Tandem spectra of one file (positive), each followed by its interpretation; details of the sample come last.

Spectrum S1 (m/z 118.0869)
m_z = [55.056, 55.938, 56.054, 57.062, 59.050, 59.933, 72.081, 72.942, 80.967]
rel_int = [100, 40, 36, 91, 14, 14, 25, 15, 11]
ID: The ion is C5H12NO2+. Some main peaks are unassigned, so the spectrum may be mixed. Observed at 1361 s.

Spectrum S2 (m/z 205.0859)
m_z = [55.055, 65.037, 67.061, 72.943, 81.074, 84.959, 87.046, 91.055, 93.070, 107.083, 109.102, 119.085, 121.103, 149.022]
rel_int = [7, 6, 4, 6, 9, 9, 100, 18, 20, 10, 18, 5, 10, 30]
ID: The ion is C12H13O3+. This scan alone may not settle the call. Some main peaks are unassigned, so the spectrum may be mixed. Observed at 1365 s.

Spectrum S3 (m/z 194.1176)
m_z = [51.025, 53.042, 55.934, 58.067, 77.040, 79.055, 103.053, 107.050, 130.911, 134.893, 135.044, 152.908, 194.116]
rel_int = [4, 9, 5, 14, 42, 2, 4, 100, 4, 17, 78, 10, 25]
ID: Best ion formula, uncertain: C11H16NO2+. The call may need more than this one scan. Observed at 1365 s.
Peak assignments: 107.050: C7H7O+ (loss of C4H9NO) | 135.044: C8H7O2+ (loss of C3H9N) | 194.116: C11H16NO2+ (precursor)

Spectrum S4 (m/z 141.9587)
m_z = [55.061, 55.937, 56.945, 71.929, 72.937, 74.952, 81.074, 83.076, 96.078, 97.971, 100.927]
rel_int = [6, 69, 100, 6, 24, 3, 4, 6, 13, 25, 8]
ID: Likely inorganic or metal-containing ion. Observed at 1366 s.

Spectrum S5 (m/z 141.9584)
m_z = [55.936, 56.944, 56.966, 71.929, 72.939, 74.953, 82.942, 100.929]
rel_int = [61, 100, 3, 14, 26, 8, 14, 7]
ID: Likely inorganic or metal-containing ion. Observed at 1369 s.

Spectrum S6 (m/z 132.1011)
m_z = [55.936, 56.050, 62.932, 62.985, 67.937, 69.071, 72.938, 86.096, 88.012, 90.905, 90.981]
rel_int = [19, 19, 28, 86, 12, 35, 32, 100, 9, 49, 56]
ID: [M+H]+ of C6H13NO2; a weak lead is Isoleucine, CCC(C)C(N)C(=O)O or something close to it. Some main peaks are unassigned, so the spectrum may be mixed. Observed at 1361 s.

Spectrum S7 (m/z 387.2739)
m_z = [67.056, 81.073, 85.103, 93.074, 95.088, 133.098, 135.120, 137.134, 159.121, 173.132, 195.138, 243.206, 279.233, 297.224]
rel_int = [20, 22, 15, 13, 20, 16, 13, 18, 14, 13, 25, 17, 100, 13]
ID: By mass alone: 137.134 C10H17+. Observed at 1343 s.

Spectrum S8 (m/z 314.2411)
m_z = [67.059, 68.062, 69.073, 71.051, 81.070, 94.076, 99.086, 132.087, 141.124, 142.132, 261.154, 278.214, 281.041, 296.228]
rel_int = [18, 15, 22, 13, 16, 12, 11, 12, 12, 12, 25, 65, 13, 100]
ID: By mass alone: 81.070 C6H9+. Observed at 1368 s.

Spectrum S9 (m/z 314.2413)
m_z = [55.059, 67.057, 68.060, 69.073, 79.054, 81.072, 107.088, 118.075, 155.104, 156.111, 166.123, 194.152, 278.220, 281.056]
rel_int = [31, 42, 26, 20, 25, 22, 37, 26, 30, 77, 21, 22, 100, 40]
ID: Precursor loses 2 H2O to 278.220. By mass alone: 79.054 C6H7+. Observed at 1356 s.

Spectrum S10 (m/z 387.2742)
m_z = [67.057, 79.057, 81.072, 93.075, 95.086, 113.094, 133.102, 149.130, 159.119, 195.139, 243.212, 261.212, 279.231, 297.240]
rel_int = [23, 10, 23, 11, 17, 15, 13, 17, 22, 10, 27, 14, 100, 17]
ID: By mass alone: 133.102 C10H13+, 95.086 C7H11+. Observed at 1342 s.

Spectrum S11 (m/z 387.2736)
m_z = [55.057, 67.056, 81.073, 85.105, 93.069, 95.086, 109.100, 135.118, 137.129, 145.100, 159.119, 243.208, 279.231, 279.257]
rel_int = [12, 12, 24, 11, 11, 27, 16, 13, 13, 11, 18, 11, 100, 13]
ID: By mass alone: 135.118 C10H15+, 95.086 C7H11+. Observed at 1350 s.

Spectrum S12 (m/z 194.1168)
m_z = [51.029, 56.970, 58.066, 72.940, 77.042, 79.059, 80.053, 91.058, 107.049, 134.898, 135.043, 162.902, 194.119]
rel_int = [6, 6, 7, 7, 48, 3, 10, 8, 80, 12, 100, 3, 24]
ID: Best ion formula, uncertain: C11H16NO2+. The call may need more than this one scan. Observed at 1361 s.

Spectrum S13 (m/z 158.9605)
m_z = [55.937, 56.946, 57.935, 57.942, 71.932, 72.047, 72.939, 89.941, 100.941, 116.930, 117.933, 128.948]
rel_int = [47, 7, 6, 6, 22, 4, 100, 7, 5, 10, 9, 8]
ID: Likely inorganic or metal-containing ion. Observed at 1361 s.

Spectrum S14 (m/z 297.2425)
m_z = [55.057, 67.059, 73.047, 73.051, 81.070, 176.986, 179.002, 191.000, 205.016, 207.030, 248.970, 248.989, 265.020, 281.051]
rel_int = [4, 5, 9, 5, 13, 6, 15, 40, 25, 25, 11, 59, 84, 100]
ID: Likely siloxane background ion. Observed at 1351 s.

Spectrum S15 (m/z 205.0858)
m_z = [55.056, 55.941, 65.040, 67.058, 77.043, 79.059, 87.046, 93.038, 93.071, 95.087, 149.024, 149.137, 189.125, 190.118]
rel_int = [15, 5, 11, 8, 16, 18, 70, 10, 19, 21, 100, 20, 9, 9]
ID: Best ion formula, uncertain: C12H13O3+. The call may need more than this one scan. Some main peaks are unassigned, so the spectrum may be mixed. Observed at 1360 s.

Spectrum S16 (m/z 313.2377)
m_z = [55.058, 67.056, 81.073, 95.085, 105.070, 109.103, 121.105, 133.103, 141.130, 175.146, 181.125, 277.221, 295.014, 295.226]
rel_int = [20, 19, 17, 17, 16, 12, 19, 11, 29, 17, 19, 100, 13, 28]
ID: Ion C18H33O4+, likely [M+H]+ of C18H32O4; structure open. Some main peaks are unassigned, so the spectrum may be mixed. Observed at 1350 s.

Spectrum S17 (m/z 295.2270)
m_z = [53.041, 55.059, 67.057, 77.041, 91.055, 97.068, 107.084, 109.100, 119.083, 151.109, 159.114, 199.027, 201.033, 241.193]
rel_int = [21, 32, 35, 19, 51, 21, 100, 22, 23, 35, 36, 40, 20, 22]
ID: The ion is C18H31O3+. Some main peaks are unassigned, so the spectrum may be mixed. Observed at 1367 s.

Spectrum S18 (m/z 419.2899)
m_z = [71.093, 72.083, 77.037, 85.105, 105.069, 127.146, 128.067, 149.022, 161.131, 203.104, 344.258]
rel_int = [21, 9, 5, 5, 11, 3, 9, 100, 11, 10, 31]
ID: Best ion formula, uncertain: C24H39N2O4+. This scan alone may not settle the call. Observed at 1369 s.

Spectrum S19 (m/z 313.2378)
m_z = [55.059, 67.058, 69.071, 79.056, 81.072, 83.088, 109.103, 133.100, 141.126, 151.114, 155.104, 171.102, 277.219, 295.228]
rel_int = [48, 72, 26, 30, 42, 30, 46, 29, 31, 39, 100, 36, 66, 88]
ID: Best ion formula, uncertain: C18H33O4+. This scan alone may not settle the call. Some main peaks are unassigned, so the spectrum may be mixed. Observed at 1358 s.

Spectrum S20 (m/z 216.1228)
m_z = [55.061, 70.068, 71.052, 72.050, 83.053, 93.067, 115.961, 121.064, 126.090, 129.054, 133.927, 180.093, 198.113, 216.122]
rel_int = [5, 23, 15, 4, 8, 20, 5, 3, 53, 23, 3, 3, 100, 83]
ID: Best ion formula, uncertain: C10H18NO4+. The call may need more than this one scan. Observed at 1364 s.
Peak assignments: 129.054: C6H9O3+ (loss of C4H9NO) | 198.113: C10H16NO3+ (loss of H2O) | 216.122: C10H18NO4+ (precursor)

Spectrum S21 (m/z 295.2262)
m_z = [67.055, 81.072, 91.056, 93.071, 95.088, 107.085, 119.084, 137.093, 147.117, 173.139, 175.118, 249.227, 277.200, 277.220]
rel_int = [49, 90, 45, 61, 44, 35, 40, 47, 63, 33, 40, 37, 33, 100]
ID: The ion is C18H31O3+. Some main peaks are unassigned, so the spectrum may be mixed. Observed at 1356 s.

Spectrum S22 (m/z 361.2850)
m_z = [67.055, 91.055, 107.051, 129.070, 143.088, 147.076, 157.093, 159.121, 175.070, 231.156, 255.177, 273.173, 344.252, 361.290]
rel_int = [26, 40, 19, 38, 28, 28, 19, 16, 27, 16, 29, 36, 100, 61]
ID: By mass alone: 147.076 C5H11N2O3+, 129.070 C10H9+, 91.055 C7H7+, 67.055 C5H7+. Often a marker: 91.055 (benzyl or tropylium); isomers are possible. Observed at 1343 s.

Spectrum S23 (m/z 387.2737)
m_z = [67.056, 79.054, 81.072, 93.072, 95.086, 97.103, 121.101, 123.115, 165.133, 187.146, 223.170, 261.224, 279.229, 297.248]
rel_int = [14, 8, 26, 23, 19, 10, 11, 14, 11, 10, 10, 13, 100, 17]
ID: By mass alone: 121.101 C9H13+, 95.086 C7H11+, 79.054 C6H7+. Observed at 1362 s.

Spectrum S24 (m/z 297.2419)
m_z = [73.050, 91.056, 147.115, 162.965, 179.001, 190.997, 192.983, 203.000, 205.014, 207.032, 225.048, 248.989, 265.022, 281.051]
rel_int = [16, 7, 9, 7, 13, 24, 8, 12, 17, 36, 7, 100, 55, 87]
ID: Likely siloxane background ion. Observed at 1361 s.

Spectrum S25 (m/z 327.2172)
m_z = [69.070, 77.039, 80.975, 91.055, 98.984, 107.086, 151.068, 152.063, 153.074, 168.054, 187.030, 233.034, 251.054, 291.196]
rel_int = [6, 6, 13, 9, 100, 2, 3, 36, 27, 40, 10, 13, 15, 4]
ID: Best ion formula, uncertain: C18H31O5+. The call may need more than this one scan. Some main peaks are unassigned, so the spectrum may be mixed. Observed at 1360 s.

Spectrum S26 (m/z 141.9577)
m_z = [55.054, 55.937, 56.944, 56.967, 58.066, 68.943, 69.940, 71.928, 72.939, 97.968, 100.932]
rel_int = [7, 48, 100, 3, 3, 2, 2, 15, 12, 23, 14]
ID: Likely inorganic or metal-containing ion. Observed at 1363 s.

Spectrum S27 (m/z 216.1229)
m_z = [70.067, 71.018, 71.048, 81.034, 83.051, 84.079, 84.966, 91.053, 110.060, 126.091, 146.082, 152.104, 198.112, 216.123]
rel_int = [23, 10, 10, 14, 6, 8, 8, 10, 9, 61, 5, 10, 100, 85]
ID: Best ion formula, uncertain: C10H18NO4+. The call may need more than this one scan. Observed at 1367 s.
Peak assignments: 81.034: C5H5O+ | 110.060: C6H8NO+ | 126.091: C7H12NO+ (loss of C3H6O3) | 146.082: C6H12NO3+ (loss of C4H6O) | 198.112: C10H16NO3+ (loss of H2O) | 216.123: C10H18NO4+ (precursor)

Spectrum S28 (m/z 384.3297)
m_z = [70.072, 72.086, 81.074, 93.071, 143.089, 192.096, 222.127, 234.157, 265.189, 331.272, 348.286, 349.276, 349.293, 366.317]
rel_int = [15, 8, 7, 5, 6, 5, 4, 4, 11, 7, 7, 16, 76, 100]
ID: Precursor loses H2O + NH3 to 349.293. By mass alone: 93.071 C7H9+. Observed at 1345 s.

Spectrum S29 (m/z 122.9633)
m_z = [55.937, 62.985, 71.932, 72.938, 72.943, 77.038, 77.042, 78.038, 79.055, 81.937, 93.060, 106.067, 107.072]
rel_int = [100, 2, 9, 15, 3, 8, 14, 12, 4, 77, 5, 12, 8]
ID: Likely inorganic or metal-containing ion. Observed at 1350 s.

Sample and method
Source given for the study: vinegar
MS platform: Agilent 5977B,  TripleTOF5600
Material: commercial vinegar
Data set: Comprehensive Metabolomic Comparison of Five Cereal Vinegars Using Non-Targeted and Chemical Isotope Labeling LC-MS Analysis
Keywords: GC-MS, LC-MS
